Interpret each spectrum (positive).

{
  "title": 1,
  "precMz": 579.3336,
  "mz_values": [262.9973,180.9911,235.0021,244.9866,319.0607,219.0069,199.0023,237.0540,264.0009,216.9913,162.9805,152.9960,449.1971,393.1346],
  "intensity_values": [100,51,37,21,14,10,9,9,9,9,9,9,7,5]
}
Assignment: Best ion formula, uncertain: C28H52O10P+. This scan alone may not settle the call. Eluted at 8.3 min.

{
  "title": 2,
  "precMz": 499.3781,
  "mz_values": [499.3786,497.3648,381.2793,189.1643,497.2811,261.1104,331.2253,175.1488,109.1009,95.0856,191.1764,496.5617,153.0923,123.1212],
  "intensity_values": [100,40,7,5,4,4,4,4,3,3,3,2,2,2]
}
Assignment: Best ion formula, uncertain: C32H51O4+. This scan alone may not settle the call. Eluted at 8.3 min.

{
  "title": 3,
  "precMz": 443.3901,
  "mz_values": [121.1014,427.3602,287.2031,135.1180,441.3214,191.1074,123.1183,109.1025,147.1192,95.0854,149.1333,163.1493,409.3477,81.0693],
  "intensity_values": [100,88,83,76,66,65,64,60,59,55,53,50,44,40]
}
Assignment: Composition C30H51O2+; not identified further. Eluted at 8.3 min.

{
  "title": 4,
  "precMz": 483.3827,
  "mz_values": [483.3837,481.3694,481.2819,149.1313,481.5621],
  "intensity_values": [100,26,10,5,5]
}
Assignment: Composition C30H52NaO3+; not identified further. This scan alone may not settle the call. Eluted at 8.3 min.

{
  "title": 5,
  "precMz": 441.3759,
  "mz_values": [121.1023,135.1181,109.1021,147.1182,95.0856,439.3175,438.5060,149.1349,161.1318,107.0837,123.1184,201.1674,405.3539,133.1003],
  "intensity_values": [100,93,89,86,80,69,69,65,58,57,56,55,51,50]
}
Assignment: Composition C30H49O2+; not identified further. Eluted at 8.3 min.

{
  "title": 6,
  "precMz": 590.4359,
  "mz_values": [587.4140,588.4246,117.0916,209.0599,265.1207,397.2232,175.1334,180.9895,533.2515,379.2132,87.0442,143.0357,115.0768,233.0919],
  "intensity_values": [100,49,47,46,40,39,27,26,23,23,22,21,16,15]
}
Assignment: By mass alone: 117.0916 C6H13O2+, 87.0442 C4H7O2+. Eluted at 8.4 min.

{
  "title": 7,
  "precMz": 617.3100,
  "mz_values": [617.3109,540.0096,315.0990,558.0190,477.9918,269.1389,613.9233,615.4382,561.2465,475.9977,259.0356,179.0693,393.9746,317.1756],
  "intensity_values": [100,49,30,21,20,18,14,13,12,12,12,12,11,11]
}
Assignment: Mass differences fit C4H8 to 561.2465. Eluted at 8.4 min.

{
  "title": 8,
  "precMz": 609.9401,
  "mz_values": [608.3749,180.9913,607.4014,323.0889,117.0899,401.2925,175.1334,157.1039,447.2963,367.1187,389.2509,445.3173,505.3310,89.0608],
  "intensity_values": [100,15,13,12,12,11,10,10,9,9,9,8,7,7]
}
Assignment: No confident match or formula. Eluted at 8.4 min.

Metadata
Species: Homo sapiens
Acquired on: maXis
Preparation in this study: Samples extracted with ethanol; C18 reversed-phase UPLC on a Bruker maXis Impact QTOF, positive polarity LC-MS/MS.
Material: oral cavity swab
Method: C18 RP-UPLC maXis Impact positive mode
Clinical group: healthy late preterm infant
